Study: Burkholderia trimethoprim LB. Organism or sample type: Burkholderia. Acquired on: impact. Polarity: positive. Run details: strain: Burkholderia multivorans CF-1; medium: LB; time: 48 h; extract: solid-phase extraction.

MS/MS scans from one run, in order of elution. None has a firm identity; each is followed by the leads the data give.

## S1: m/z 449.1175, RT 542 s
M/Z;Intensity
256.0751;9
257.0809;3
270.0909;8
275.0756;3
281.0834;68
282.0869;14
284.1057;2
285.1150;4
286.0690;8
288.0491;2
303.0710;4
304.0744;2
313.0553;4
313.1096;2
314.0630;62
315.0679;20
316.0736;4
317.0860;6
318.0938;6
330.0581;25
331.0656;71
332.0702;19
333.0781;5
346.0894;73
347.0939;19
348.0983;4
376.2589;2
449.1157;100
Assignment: Tentative composition C24H21N2O5S+.
Fragment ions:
449.1157 = C24H21N2O5S+ precursor
346.0894 = C21H16NO2S+ (loss of C3H5NO3)
333.0781 = C17H17O5S+ (loss of C7H4N2)
331.0656 = C20H13NO2S+•
330.0581 = C20H12NO2S+ (loss of C4H9NO3)
318.0938 = C20H16NOS+ (loss of C4H5NO4)
314.0630 = C20H12NOS+ (loss of C4H9NO4)
286.0690 = C19H12NS+ (loss of C5H9NO5)
270.0909 = C19H12NO+ (loss of C5H9NO4S)
256.0751 = C18H10NO+ (loss of C6H11NO4S)

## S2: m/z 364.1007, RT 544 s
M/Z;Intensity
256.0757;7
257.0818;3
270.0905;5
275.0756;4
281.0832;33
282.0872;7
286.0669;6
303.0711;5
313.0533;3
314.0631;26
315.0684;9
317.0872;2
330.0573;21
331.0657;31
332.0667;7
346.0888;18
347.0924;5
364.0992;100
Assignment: Likely formula C21H17NO3S ([M+H]+, ion C21H18NO3S+).
Fragment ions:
364.0992 = C21H18NO3S+ precursor
346.0888 = C21H16NO2S+ (loss of H2O)
331.0657 = C20H13NO2S+•
330.0573 = C20H12NO2S+ (loss of CH6O)
314.0631 = C20H12NOS+ (loss of CH6O2)
303.0711 = C19H13NOS+•
286.0669 = C16H14O3S+•
281.0832 = C20H11NO+•
275.0756 = C18H13NS+•
270.0905 = C19H12NO+ (loss of C2H6O2S)
256.0757 = C18H10NO+ (loss of C3H8O2S)

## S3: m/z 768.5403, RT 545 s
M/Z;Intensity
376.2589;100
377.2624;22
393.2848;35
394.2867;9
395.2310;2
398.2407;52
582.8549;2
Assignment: Tentatively CC(C)(C)C(=O)Nc1cc(NC(=O)C(C)(C)C)cc(NC(=O)C(C)(C)C)c1 (C21H33N3O3, [2M+NH4]+). Another ion of the same compound would help confirm this.
Fragment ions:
398.2407 = C18H32N5O5+
376.2589 = C21H34N3O3+

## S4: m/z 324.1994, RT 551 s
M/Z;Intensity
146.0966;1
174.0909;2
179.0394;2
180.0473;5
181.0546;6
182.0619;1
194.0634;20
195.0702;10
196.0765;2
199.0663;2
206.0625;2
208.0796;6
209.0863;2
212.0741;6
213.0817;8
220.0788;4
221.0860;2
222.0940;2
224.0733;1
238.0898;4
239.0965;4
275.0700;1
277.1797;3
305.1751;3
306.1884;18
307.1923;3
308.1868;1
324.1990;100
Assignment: Tentative composition C18H30NO2S+.
Fragment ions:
324.1990 = C18H30NO2S+ precursor
306.1884 = C18H28NOS+ (loss of H2O)
239.0965 = C12H17NO2S+•
238.0898 = C12H16NO2S+ (loss of C6H14)
224.0733 = C11H14NO2S+ (loss of C7H16)
222.0940 = C12H16NOS+ (loss of C6H14O)
221.0860 = C12H15NOS+•
213.0817 = C10H15NO2S+•
212.0741 = C10H14NO2S+ (loss of C8H16)
208.0796 = C11H14NOS+ (loss of C7H16O)
194.0634 = C10H12NOS+ (loss of C8H18O)
181.0546 = C9H11NOS+•
180.0473 = C9H10NOS+ (loss of C9H20O)
174.0909 = C11H12NO+ (loss of C7H18OS)
146.0966 = C10H12N+ (loss of C8H18O2S)

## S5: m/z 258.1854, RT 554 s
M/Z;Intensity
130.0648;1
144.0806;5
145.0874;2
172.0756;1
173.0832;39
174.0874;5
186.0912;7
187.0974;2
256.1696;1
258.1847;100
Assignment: [M+H]+ of C17H23NO, probably HMHQ, CCCCCCCc1[nH]c2ccccc2c(=O)c1C. Likely class: Quinolines and derivatives.
Fragment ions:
258.1847 = C17H24NO+ precursor
186.0912 = C12H12NO+ (piece *CCc1[nH]c2ccccc2c(=O)c1C)
173.0832 = C11H11NO+•
144.0806 = C10H10N+ (loss of C7H14O)
Structure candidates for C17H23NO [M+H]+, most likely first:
0.83 HMHQ, CCCCCCCc1[nH]c2ccccc2c(=O)c1C
0.17 none of these

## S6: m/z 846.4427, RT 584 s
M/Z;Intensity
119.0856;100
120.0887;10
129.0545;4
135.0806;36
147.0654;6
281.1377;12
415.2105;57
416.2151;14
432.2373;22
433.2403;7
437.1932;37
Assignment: Tentative composition C48H64NO12+. Another ion of the same compound would help confirm this.
Fragment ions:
432.2373 = C24H34NO6+
415.2105 = C24H31O6+
281.1377 = C15H21O5+
147.0654 = C6H11O4+
135.0806 = C9H11O+
119.0856 = C9H11+

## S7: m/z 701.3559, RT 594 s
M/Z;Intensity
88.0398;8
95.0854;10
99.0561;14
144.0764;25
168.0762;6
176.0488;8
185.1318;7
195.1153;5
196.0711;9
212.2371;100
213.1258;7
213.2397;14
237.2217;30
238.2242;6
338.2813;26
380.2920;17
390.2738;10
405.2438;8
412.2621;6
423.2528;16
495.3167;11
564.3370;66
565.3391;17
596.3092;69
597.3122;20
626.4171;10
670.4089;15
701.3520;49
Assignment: Fragments with one fitting formula: 168.0762 C7H10N3O2+, 144.0764 C5H10N3O2+, 95.0854 C7H11+, 88.0398 C3H6NO2+. Tentative formulas, best first: C40H53N4O3S2+, score 0.26.

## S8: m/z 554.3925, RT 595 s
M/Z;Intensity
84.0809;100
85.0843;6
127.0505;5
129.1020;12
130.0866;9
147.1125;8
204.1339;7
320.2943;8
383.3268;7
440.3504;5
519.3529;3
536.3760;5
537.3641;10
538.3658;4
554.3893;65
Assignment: Likely formula C28H51N5O6 ([M+H]+, ion C28H52N5O6+).
Fragment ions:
554.3893 = C28H52N5O6+ precursor
537.3641 = C28H49N4O6+ (loss of NH3)
383.3268 = C22H43N2O3+ (loss of C6H9N3O3)
320.2943 = C21H38NO+
204.1339 = C8H18N3O3+
147.1125 = C6H15N2O2+
130.0866 = C6H12NO2+
129.1020 = C6H13N2O+
127.0505 = C5H7N2O2+
84.0809 = C5H10N+

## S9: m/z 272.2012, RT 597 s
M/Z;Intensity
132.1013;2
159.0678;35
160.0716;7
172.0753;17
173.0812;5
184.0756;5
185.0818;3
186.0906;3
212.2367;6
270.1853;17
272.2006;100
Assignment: Likely 2-Nonylquinolin-4(1h)-One, CCCCCCCCCc1cc(=O)c2ccccc2[nH]1 or a close isomer (C18H25NO, [M+H]+). Likely class: Quinolines and derivatives.
Fragment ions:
272.2006 = C18H26NO+ precursor
186.0906 = C12H12NO+ (loss of C6H14)
172.0753 = C11H10NO+ (loss of C7H16)
159.0678 = C10H9NO+•
Structure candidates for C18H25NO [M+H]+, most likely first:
0.40 2-Nonylquinolin-4(1h)-One, CCCCCCCCCc1cc(=O)c2ccccc2[nH]1
0.04 3-methyl-2-octyl-1H-quinolin-4-one, CCCCCCCCc1[nH]c2ccccc2c(=O)c1C
0.56 none of these

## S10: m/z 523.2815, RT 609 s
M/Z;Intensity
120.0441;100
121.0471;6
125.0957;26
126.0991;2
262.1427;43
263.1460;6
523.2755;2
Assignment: Tentative composition C30H39N2O6+.
Fragment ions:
523.2755 = C30H39N2O6+ precursor
125.0957 = C8H13O+
120.0441 = C7H6NO+

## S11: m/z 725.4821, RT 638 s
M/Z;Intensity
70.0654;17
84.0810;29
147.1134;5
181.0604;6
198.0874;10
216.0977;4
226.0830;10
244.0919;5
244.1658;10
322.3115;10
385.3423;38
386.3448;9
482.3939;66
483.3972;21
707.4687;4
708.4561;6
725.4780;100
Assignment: Tentative composition C36H65N6O9+.
Fragment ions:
725.4780 = C36H65N6O9+ precursor
708.4561 = C36H62N5O9+ (loss of NH3)
707.4687 = C36H63N6O8+ (loss of H2O)
385.3423 = C22H45N2O3+
322.3115 = C21H40NO+
244.1658 = C11H22N3O3+
244.0919 = C9H14N3O5+
226.0830 = C9H12N3O4+
216.0977 = C8H14N3O4+
198.0874 = C8H12N3O3+
181.0604 = C8H9N2O3+
147.1134 = C6H15N2O2+
84.0810 = C5H10N+
70.0654 = C4H8N+

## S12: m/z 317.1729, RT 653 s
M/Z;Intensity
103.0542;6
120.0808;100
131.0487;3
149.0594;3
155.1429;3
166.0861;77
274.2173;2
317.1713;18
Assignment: Fragments with one fitting formula: 120.0808 C8H10N+, 103.0542 C8H7+. Possible markers: 120.0808 (phenylalanine immonium).

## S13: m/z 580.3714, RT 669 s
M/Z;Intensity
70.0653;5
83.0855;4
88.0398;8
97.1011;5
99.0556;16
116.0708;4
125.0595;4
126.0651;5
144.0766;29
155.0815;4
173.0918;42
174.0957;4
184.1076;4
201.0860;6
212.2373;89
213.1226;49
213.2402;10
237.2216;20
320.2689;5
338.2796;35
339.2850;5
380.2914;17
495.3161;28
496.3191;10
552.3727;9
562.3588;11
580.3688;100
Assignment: Fragments with one fitting formula: 173.0918 C7H13N2O3+, 144.0766 C5H10N3O2+, 99.0556 C4H7N2O+, 97.1011 C7H13+, 88.0398 C3H6NO2+, 70.0653 C4H8N+. Tentative formulas, best first: C29H50N5O7+, score 0.48.

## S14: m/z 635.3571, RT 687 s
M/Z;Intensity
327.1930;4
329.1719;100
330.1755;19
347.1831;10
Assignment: Tentative composition C36H52NaO8+.
Fragment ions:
347.1831 = C18H28NaO5+
329.1719 = C18H26NaO4+
327.1930 = C19H28NaO3+

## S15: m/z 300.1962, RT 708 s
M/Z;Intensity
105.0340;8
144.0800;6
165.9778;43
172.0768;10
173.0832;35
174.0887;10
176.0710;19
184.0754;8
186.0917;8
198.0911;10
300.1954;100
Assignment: Likely formula C19H25NO2 ([M+H]+, ion C19H26NO2+). Likely class: Quinolines and derivatives.
Fragment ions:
300.1954 = C19H26NO2+ precursor
198.0911 = C13H12NO+ (loss of C6H14O)
186.0917 = C12H12NO+ (loss of C7H14O)
184.0754 = C12H10NO+ (loss of C7H16O)
176.0710 = C10H10NO2+ (loss of C9H16)
173.0832 = C11H11NO+•
144.0800 = C10H10N+ (loss of C9H16O2)
105.0340 = C7H5O+ (loss of C12H21NO)
Structure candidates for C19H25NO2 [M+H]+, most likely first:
0.30 1-hydroxy-3-methyl-2-[(E)-non-2-enyl]quinolin-4-one, CCCCCCC=CCc1c(C)c(=O)c2ccccc2n1O
0.04 Cc1c(CC=CCCCCCCO)[nH]c2ccccc2c1=O (in silico)
0.04 2-[(E)-1-hydroxynon-2-enyl]-3-methyl-1H-quinolin-4-one, CCCCCCC=CC(O)c1[nH]c2ccccc2c(=O)c1C
0.62 none of these
